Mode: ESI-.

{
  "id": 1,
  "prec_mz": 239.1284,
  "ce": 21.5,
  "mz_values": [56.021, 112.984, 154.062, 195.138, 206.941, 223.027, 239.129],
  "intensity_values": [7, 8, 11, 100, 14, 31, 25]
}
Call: Neutral losses: CO2 to 195.138. No formula scored well. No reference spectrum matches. RT 1099 s.

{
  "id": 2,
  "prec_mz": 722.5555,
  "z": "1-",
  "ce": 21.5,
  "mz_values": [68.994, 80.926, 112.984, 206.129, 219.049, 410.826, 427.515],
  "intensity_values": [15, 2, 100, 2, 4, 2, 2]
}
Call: Best ion formula, uncertain: C40H77NNaO8-. This ion alone may not settle the call. RT 1083 s.

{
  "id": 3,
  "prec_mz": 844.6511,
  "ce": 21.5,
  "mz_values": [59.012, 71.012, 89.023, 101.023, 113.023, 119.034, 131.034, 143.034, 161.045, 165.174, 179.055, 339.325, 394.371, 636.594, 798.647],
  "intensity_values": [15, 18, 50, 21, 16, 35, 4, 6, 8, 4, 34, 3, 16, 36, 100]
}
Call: The ion is C47H90NO11-. RT 1122 s.

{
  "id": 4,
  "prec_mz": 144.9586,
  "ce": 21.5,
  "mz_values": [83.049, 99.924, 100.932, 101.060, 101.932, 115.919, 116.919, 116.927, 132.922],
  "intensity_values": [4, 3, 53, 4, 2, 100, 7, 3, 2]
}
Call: Reads as inorganic or metal-containing ion. The spectrum may be mixed. RT 1101 s.

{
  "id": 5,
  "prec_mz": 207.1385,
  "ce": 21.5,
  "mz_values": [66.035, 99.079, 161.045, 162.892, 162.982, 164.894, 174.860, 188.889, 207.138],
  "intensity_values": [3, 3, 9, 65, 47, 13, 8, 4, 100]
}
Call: Reads as inorganic or metal-containing ion. The spectrum may be mixed. RT 1081 s.

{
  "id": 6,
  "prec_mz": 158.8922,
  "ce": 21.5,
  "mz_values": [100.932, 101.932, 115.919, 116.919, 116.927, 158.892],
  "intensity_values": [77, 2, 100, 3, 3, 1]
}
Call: Reads as inorganic or metal-containing ion. The spectrum may be mixed. RT 1109 s.

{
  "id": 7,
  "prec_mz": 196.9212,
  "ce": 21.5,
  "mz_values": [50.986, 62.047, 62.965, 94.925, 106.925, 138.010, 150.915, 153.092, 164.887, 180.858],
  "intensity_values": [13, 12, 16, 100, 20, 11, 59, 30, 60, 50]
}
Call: Reads as inorganic or metal-containing ion. RT 1115 s.

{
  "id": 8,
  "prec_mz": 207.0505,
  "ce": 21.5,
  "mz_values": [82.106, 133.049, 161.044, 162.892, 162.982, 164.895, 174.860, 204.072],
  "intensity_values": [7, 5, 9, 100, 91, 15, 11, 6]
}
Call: Reads as inorganic or metal-containing ion. The spectrum may be mixed. RT 1080 s.

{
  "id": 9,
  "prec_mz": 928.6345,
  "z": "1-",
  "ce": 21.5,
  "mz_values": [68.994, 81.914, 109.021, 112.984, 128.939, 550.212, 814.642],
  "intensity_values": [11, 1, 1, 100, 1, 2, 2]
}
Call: Best ion formula, uncertain: C48H91NNaO14-. This ion alone may not settle the call. RT 1097 s.

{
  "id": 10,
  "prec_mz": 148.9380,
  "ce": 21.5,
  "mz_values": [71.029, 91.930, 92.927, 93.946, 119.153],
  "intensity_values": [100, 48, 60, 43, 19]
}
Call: Reads as inorganic or metal-containing ion. A better scan would help confirm this. The spectrum may be mixed. RT 1099 s.

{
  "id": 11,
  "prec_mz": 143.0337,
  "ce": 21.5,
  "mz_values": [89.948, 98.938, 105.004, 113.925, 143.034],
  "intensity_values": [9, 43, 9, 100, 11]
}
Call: Reads as inorganic or metal-containing ion. A better scan would help confirm this. The spectrum may be mixed. RT 1113 s.

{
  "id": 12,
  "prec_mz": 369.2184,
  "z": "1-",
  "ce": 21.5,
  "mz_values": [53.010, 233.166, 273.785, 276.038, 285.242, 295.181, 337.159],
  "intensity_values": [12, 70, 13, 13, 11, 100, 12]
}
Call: Best ion formula, uncertain: C22H29N2O3-. A better scan would help confirm this. RT 1082 s.
Fragment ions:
233.166 C14H21N2O-
295.181 C19H23N2O-

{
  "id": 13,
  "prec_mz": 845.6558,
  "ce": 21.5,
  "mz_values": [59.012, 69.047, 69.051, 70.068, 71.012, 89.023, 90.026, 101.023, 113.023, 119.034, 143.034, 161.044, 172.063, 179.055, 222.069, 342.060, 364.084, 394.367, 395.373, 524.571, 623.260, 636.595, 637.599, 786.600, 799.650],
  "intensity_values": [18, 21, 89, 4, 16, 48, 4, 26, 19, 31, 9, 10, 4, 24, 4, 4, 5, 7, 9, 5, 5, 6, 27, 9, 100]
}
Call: The ion is C47H90NO11-. What was isolated is the M+1 isotope of that ion. RT 1124 s.

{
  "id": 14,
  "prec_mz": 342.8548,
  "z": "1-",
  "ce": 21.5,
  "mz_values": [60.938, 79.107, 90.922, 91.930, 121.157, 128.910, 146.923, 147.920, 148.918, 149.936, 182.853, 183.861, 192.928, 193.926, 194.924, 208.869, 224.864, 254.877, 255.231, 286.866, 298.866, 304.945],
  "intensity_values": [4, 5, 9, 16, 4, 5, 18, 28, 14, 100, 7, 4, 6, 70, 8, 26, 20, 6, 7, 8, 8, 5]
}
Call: Reads as inorganic or metal-containing ion. RT 1088 s.

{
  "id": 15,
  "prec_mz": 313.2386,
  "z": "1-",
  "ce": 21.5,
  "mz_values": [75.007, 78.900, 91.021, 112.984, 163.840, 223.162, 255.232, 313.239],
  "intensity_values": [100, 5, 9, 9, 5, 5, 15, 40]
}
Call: C18H33O4-; most likely C18H34O4 as [M-H]-. No structure assigned. Much of the strong signal is not assigned to this ion. RT 1121 s.

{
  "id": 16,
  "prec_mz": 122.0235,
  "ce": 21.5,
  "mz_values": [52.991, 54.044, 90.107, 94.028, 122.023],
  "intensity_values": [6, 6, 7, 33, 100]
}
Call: Reads as inorganic or metal-containing ion. A better scan would help confirm this. RT 1089 s.

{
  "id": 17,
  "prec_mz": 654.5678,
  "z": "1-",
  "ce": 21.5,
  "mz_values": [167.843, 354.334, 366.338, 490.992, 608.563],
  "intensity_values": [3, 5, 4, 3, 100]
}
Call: The ion is C39H76NO6-. A better scan would help confirm this. RT 1083 s.
Fragment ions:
608.563 C38H74NO4-

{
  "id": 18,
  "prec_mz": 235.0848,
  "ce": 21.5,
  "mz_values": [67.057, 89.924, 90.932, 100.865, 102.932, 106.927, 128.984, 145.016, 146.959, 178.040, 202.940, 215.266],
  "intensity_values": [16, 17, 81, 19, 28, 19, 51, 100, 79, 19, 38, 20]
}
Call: Reads as inorganic or metal-containing ion. A better scan would help confirm this. RT 1082 s.

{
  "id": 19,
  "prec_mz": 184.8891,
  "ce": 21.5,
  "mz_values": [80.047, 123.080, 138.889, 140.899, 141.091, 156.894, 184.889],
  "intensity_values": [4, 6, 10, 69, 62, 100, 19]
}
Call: Neutral losses: CO to 156.894, CO2 to 140.899. No formula scored well. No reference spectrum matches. The spectrum may be mixed. RT 1091 s.

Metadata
Source: Solanum lycopersicum
Acquired on: Thermo Q Exactive Plus Orbitrap
Study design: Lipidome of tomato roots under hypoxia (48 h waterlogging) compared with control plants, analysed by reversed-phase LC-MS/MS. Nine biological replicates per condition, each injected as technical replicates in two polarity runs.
Strain: Moneymaker
Extract: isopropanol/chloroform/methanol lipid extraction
Treatment: hypoxia (48 h waterlogging)
Method: C30 reversed phase, negative mode
Material: roots
Project: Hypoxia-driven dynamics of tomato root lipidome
